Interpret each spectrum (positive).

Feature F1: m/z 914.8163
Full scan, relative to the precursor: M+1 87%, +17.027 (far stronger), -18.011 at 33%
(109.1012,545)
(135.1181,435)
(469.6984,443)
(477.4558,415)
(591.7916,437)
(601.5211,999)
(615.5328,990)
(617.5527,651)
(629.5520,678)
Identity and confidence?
The ion is C58H108NO6+. It comes off at 1277 s. CE 30.

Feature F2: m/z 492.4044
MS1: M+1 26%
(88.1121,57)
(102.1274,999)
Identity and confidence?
Ion formula probably C30H54NO4+. It comes off at 1277 s. CE 30.
Annotated peaks: 88.1121 C5H14N+; 102.1274 C6H16N+

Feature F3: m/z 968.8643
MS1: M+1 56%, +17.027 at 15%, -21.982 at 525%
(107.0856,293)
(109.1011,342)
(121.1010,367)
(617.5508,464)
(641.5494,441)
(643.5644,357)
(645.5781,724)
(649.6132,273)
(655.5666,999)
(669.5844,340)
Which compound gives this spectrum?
Ion formula probably C62H114NO6+. It comes off at 1277 s. CE 30.

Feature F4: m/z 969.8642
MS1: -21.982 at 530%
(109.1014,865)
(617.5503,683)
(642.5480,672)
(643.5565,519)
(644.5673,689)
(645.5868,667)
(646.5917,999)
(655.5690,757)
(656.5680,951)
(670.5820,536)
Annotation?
Ion formula probably C62H114NO6+. What was isolated is the M+1 isotope of that ion. It comes off at 1277 s. CE 30.

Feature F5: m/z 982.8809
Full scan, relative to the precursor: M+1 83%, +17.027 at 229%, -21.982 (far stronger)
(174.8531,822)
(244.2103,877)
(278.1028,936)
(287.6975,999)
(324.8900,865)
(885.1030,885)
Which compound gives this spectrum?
Ion formula probably C63H116NO6+. This scan alone may not settle the call. Much of the strong signal is not assigned to this ion. It comes off at 1277 s. CE 30.

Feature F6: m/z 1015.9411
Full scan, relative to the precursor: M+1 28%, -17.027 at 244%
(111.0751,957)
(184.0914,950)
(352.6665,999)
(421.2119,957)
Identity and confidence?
Ion formula probably C64H123N2O6+. This ion alone may not settle the call. Much of the strong signal is not assigned to this ion. It comes off at 1277 s. CE 30.

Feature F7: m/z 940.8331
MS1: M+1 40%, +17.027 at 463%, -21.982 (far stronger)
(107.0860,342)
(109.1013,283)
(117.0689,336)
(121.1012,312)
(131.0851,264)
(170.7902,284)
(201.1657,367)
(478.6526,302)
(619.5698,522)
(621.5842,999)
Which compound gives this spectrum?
Ion formula probably C60H110NO6+. Class: Glycerolipids. It comes off at 1278 s. CE 30.
Annotated peaks: 107.0860 C8H11+; 109.1013 C8H13+; 117.0689 C9H9+; 121.1012 C9H13+; 131.0851 C10H11+; 621.5842 C43H75NO+•

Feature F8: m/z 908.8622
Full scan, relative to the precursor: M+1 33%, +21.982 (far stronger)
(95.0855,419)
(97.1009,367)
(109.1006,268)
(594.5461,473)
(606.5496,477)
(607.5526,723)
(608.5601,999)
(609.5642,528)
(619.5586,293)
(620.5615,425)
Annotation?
Ion formula probably C57H114NO6+. It comes off at 1278 s. CE 30.

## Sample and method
Organism: Caenorhabditis elegans
Mass spectrometer: Thermo Orbitrap ID-X Tribrid
Study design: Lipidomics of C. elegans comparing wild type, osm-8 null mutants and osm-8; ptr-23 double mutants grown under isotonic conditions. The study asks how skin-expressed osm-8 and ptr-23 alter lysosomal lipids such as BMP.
Time: day 1 adult
Material: whole worms (day 1 adults)
Genotype: wild type
Method: positive mode lipidomics, C18
Medium: NGM plates with OP50, 51 mM NaCl
Study: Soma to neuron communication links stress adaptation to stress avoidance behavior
